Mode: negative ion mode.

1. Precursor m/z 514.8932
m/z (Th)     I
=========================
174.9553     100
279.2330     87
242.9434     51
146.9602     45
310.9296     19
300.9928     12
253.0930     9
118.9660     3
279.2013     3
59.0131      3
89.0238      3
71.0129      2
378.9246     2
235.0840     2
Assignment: Reads as inorganic or metal-containing ion. A better scan would help confirm this. The spectrum may be mixed. Retention 547 s. Energy setting: 40.

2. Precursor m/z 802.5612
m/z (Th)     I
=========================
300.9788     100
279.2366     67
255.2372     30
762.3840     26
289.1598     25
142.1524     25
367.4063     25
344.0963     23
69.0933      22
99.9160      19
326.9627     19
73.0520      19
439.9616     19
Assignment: The ion is C43H81NO10P-. Much of the strong signal is not assigned to this ion. Retention 547 s. Energy setting: 40.

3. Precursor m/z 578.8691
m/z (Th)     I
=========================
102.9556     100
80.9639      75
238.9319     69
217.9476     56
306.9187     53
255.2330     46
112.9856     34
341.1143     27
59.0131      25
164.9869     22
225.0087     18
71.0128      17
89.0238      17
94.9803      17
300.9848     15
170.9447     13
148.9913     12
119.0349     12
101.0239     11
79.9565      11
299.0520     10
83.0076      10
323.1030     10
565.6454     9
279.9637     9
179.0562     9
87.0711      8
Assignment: No confident match or formula. The spectrum may be mixed. Retention 547 s. Energy setting: 40.

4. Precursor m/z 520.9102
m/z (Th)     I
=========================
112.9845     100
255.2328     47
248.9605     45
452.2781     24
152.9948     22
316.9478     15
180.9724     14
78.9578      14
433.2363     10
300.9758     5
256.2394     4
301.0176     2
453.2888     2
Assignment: Reads as salt cluster ion (C8O8F12Na3-). Retention 547 s. Energy setting: 40.

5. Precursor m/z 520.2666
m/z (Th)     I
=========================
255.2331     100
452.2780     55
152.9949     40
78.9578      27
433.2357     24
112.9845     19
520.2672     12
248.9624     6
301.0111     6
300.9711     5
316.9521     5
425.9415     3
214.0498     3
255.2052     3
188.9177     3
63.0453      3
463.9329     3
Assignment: Ion formula probably C24H43NO9P-. The spectrum may be mixed. Retention 548 s. Energy setting: 40.

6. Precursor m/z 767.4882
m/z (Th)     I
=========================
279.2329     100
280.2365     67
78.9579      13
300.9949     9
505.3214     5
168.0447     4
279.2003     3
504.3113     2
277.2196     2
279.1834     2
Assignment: The ion is C42H72O10P-. The spectrum may be mixed. Retention 548 s. Energy setting: 40.

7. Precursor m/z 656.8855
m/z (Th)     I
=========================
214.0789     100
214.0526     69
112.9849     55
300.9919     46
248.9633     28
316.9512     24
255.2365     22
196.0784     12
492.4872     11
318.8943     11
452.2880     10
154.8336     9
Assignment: Reads as inorganic or metal-containing ion. A better scan would help confirm this. Retention 548 s. Energy setting: 40.

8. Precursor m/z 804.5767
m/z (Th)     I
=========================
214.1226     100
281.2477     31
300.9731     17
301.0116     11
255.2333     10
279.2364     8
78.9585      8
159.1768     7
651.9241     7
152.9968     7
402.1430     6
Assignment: Tentatively the lipid PC 34:1 (C42H82NO8P, [M+HCOO]-). Retention 548 s. Energy setting: 40.
Peak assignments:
78.9585 = O3P-
214.1226 = C14H16NO-
281.2477 = C18H33O2-

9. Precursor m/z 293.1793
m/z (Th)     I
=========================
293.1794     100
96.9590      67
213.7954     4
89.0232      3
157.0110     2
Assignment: Tentative formulas, best first: C14H29O4S- 0.88. If right, neutral C14H30O4S, [M-H]-. Under C14H29O4S-: fragments: 96.9590 HO4S-, 89.0232 C3H5O3-. Retention 549 s. Energy setting: 40.

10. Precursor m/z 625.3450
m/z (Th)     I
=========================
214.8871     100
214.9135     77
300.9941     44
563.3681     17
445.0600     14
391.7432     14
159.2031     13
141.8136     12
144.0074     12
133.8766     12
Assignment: Ion formula probably C29H53O14-. A better scan would help confirm this. Much of the strong signal is not assigned to this ion. Retention 549 s. Energy setting: 40.

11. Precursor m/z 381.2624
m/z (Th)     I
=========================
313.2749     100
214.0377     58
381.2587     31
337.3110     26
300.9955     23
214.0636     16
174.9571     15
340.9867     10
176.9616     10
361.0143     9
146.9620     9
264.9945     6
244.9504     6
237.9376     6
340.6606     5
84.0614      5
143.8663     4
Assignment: Ion formula probably C20H38NaO5-. Another ion of the same compound would help confirm this. The spectrum may be mixed. Retention 549 s. Energy setting: 40.

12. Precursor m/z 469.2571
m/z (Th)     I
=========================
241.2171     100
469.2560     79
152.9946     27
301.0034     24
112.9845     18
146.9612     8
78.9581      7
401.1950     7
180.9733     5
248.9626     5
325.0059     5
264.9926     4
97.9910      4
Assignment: The ion is C21H42O9P-. A better scan would help confirm this. Retention 549 s. Energy setting: 40.

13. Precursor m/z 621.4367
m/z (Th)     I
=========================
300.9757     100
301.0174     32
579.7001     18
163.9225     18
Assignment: Ion formula probably C36H61O8-. A better scan would help confirm this. Much of the strong signal is not assigned to this ion. Retention 550 s. Energy setting: 40.

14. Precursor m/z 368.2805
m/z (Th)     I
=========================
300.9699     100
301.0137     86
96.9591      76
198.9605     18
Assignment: Ion formula probably C21H38NO4-. Another ion of the same compound would help confirm this. Much of the strong signal is not assigned to this ion. Retention 551 s. Energy setting: 40.

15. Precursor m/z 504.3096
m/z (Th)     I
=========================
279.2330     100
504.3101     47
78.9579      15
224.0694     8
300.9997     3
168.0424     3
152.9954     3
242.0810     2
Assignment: The ion is C25H47NO7P-. Another ion of the same compound would help confirm this. Retention 553 s. Energy setting: 40.

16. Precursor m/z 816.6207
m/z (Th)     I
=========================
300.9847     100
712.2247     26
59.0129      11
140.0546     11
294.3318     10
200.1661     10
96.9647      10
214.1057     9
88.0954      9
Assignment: Ion formula probably C45H86NO11-. Retention 553 s. Energy setting: 40.

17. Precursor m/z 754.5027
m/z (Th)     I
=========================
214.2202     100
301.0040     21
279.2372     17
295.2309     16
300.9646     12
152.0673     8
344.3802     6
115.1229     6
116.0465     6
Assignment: Ion formula probably C41H73NO9P-. A better scan would help confirm this. Much of the strong signal is not assigned to this ion. Retention 554 s. Energy setting: 40.

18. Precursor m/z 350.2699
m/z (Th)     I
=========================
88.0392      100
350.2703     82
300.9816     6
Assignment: Tentative formulas, best first: C21H36NO3- 0.86. If right, neutral C21H37NO3, [M-H]-. Retention 555 s. Energy setting: 40.

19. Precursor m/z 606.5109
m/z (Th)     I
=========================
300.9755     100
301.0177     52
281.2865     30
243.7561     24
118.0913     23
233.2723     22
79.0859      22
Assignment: Ion formula probably C37H68NO5-. A better scan would help confirm this. Much of the strong signal is not assigned to this ion. Retention 555 s. Energy setting: 40.

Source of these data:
Organism: Triticum aestivum
MS platform: Thermo Q Exactive HF-X Orbitrap
Study design: Two high-quality wheat cultivars with different processing quality were compared by untargeted metabolomics of mature grains. The design compares cultivar ZM7698 with ZM22 (the control), with six replicates each, in positive and negative ionisation modes.
Strain: Zhengmai 7698
Extract: 80% methanol
Material: grain
Method: negative polarity, C18
Sample metadata: cultivar: ZM7698
Study: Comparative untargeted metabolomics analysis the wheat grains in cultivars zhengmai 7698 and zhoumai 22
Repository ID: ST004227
